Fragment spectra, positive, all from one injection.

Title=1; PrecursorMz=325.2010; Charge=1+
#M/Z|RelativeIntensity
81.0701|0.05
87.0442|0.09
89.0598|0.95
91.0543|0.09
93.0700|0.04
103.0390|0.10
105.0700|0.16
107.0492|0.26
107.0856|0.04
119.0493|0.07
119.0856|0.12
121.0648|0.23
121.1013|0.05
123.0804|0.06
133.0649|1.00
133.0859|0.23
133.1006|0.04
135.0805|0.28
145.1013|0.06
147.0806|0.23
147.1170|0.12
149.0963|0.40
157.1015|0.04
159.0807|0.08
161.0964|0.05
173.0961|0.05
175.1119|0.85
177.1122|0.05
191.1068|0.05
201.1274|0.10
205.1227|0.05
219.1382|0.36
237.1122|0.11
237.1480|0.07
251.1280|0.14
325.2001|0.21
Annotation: Best ion formula, uncertain: C18H29O5+. Confidence 0.82. RT 8.9 min.
Fragment ions: m/z 325.2001 precursor | m/z 251.1280 C14H19O4+ loss of C4H10O | m/z 237.1480 C14H21O3+ loss of C4H8O2 | m/z 237.1122 C13H17O4+ loss of C5H12O | m/z 219.1382 C14H19O2+ loss of C4H10O3 | m/z 205.1227 C13H17O2+ loss of C5H12O3 | m/z 191.1068 C12H15O2+ loss of C6H14O3 | m/z 175.1119 C12H15O+ loss of C6H14O4 | m/z 173.0961 C12H13O+ loss of C6H16O4 | m/z 161.0964 C11H13O+ loss of C7H16O4 | m/z 159.0807 C11H11O+ loss of C7H18O4 | m/z 157.1015 C12H13+ loss of C6H16O5 | m/z 149.0963 C10H13O+ loss of C8H16O4 | m/z 147.1170 C11H15+ loss of C7H14O5 | m/z 147.0806 C10H11O+ loss of C8H18O4 | m/z 145.1013 C11H13+ loss of C7H16O5 | m/z 135.0805 C9H11O+ loss of C9H18O4 | m/z 133.1006 C10H13+ loss of C8H16O5 | m/z 133.0649 C9H9O+ loss of C9H20O4 | m/z 123.0804 C8H11O+ | m/z 121.1013 C9H13+ | m/z 121.0648 C8H9O+ | m/z 119.0856 C9H11+ | m/z 119.0493 C8H7O+ | m/z 107.0856 C8H11+ | m/z 107.0492 C7H7O+ | m/z 105.0700 C8H9+ | m/z 103.0390 C4H7O3+ | m/z 93.0700 C7H9+ | m/z 91.0543 C7H7+ | m/z 87.0442 C4H7O2+ | m/z 81.0701 C6H9+

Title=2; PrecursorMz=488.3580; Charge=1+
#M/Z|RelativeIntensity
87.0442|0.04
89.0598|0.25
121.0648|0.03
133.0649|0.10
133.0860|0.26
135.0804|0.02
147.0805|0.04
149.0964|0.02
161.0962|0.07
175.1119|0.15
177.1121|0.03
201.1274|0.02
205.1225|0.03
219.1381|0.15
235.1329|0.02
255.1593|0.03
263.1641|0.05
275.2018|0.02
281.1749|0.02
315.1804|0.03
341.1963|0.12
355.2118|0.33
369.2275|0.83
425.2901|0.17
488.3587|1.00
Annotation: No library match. Candidate ion formulas, none certain: C26H50NO7+ (67% of fragment height). Fragments with one fitting formula: 133.0860 C6H13O3+, 89.0598 C4H9O2+. RT 8.9 min.

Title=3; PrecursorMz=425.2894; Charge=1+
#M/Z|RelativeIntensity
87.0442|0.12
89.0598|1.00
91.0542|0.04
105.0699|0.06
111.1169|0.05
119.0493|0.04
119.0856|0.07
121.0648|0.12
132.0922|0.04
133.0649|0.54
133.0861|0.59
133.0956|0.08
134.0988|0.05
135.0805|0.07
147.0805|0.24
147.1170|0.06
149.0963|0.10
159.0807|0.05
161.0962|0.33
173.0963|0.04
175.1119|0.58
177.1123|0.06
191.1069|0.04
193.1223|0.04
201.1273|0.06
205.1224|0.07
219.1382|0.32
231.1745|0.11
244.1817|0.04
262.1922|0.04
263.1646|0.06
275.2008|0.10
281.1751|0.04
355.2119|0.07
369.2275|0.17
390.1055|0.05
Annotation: Likely formula C24H40O6 ([M+H]+, ion C24H41O6+). Confidence 0.73. RT 8.9 min.
Fragment ions: m/z 369.2275 C20H33O6+ loss of C4H8 | m/z 355.2119 C19H31O6+ loss of C5H10 | m/z 275.2008 C18H27O2+ loss of C6H14O4 | m/z 263.1646 C16H23O3+ loss of C8H18O3 | m/z 231.1745 C16H23O+ loss of C8H18O5 | m/z 219.1382 C14H19O2+ | m/z 205.1224 C13H17O2+ | m/z 201.1273 C14H17O+ | m/z 193.1223 C12H17O2+ | m/z 175.1119 C12H15O+ | m/z 161.0962 C11H13O+ | m/z 159.0807 C11H11O+ | m/z 149.0963 C10H13O+ | m/z 147.1170 C11H15+ | m/z 147.0805 C10H11O+ | m/z 135.0805 C9H11O+ | m/z 133.0649 C9H9O+ | m/z 121.0648 C8H9O+ | m/z 119.0856 C9H11+ | m/z 111.1169 C8H15+ | m/z 105.0699 C8H9+ | m/z 91.0542 C7H7+ | m/z 87.0442 C4H7O2+

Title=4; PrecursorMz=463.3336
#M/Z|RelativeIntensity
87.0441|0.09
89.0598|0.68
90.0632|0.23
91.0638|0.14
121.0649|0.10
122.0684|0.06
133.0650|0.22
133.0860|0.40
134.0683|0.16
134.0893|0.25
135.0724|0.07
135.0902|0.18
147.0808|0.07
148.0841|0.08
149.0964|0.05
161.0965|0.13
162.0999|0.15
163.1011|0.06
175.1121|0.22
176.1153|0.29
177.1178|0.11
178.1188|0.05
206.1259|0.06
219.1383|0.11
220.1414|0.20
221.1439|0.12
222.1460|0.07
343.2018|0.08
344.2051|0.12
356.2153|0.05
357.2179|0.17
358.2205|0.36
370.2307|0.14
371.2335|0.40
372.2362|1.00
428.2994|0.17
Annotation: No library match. Formula: undetermined. Fragments with one fitting formula: 133.0860 C6H13O3+, 121.0649 C8H9O+, 89.0598 C4H9O2+, 87.0441 C4H7O2+. RT 9.0 min.

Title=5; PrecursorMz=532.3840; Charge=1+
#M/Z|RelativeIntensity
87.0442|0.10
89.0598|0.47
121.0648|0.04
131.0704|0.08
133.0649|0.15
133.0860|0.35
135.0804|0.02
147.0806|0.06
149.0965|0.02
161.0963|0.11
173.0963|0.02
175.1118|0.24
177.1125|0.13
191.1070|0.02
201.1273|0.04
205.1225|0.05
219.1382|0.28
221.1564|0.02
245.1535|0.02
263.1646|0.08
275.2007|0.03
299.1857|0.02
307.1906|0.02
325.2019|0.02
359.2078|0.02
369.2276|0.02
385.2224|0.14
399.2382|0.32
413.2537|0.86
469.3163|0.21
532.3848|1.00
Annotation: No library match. Candidate ion formulas, none certain: C28H54NO8+ (76% of fragment height). Fragments with one fitting formula: 133.0860 C6H13O3+, 131.0704 C6H11O3+, 121.0648 C8H9O+, 89.0598 C4H9O2+, 87.0442 C4H7O2+. RT 9.0 min.

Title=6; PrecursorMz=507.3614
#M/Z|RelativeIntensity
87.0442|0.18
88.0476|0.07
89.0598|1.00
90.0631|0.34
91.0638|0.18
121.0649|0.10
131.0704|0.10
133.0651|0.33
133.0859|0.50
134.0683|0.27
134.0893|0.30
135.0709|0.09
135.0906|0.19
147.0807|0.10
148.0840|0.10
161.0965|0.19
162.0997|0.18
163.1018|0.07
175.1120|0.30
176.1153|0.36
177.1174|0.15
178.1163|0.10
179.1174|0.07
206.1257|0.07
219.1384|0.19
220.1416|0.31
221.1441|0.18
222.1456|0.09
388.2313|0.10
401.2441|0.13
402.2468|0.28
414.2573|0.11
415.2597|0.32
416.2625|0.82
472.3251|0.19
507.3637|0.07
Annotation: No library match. Formula: undetermined. Losses from the precursor: H2O + NH3 to 472.3251. Fragments with one fitting formula: 133.0859 C6H13O3+, 131.0704 C6H11O3+, 121.0649 C8H9O+, 89.0598 C4H9O2+, 87.0442 C4H7O2+. RT 9.0 min.

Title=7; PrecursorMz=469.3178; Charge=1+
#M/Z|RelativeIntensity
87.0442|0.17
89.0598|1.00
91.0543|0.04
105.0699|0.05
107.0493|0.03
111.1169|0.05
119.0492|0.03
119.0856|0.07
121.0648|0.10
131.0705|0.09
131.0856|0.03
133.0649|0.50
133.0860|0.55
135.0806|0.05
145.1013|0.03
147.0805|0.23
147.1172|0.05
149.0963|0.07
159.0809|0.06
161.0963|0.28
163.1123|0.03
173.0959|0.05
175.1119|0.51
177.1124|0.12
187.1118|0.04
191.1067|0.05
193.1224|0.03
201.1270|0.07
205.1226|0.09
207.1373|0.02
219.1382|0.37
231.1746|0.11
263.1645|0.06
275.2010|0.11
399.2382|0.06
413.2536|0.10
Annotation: Likely formula C26H44O7 ([M+H]+, ion C26H45O7+). Confidence 0.84. RT 9.0 min.
Fragment ions: m/z 413.2536 C22H37O7+ loss of C4H8 | m/z 399.2382 C21H35O7+ loss of C5H10 | m/z 275.2010 C18H27O2+ loss of C8H18O5 | m/z 263.1645 C16H23O3+ | m/z 231.1746 C16H23O+ | m/z 219.1382 C14H19O2+ | m/z 205.1226 C13H17O2+ | m/z 201.1270 C14H17O+ | m/z 191.1067 C12H15O2+ | m/z 187.1118 C13H15O+ | m/z 175.1119 C12H15O+ | m/z 173.0959 C12H13O+ | m/z 161.0963 C11H13O+ | m/z 159.0809 C11H11O+ | m/z 149.0963 C10H13O+ | m/z 147.1172 C11H15+ | m/z 147.0805 C10H11O+ | m/z 135.0806 C9H11O+ | m/z 133.0649 C9H9O+ | m/z 131.0705 C6H11O3+ | m/z 121.0648 C8H9O+ | m/z 119.0856 C9H11+ | m/z 111.1169 C8H15+ | m/z 105.0699 C8H9+ | m/z 91.0543 C7H7+ | m/z 87.0442 C4H7O2+

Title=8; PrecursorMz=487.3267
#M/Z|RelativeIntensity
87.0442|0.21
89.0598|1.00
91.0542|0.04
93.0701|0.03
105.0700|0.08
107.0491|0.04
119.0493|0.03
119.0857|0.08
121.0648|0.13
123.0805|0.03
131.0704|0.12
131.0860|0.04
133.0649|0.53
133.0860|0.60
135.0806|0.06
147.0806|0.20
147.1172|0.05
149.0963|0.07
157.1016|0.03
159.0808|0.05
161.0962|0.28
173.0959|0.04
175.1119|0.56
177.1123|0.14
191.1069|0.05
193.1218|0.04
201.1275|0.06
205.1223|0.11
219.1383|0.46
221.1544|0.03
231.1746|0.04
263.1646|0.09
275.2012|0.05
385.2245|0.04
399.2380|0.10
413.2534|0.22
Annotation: Best ion formula, uncertain: C26H47O8+. Confidence 0.59. RT 9.0 min.
Fragment ions: m/z 413.2534 C22H37O7+ loss of C4H10O | m/z 399.2380 C21H35O7+ loss of C5H12O | m/z 263.1646 C16H23O3+ | m/z 231.1746 C16H23O+ | m/z 219.1383 C14H19O2+ | m/z 205.1223 C13H17O2+ | m/z 201.1275 C14H17O+ | m/z 193.1218 C12H17O2+ | m/z 191.1069 C12H15O2+ | m/z 177.1123 C8H17O4+ | m/z 175.1119 C12H15O+ | m/z 161.0962 C11H13O+ | m/z 159.0808 C11H11O+ | m/z 149.0963 C10H13O+ | m/z 147.1172 C11H15+ | m/z 147.0806 C10H11O+ | m/z 135.0806 C9H11O+ | m/z 133.0860 C6H13O3+ | m/z 133.0649 C9H9O+ | m/z 131.0704 C6H11O3+ | m/z 121.0648 C8H9O+ | m/z 119.0857 C9H11+ | m/z 107.0491 C7H7O+ | m/z 105.0700 C8H9+ | m/z 91.0542 C7H7+ | m/z 89.0598 C4H9O2+ | m/z 87.0442 C4H7O2+

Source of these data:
Source given for the study: environmental samples
MS platform: Q Exactive
Study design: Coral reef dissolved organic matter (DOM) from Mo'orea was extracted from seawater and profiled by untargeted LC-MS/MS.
Material: seawater DOM (PPL extract)
Method: Q Exactive LC-MS/MS, PPL extract
Setting: coral reef, Mo'orea
Project: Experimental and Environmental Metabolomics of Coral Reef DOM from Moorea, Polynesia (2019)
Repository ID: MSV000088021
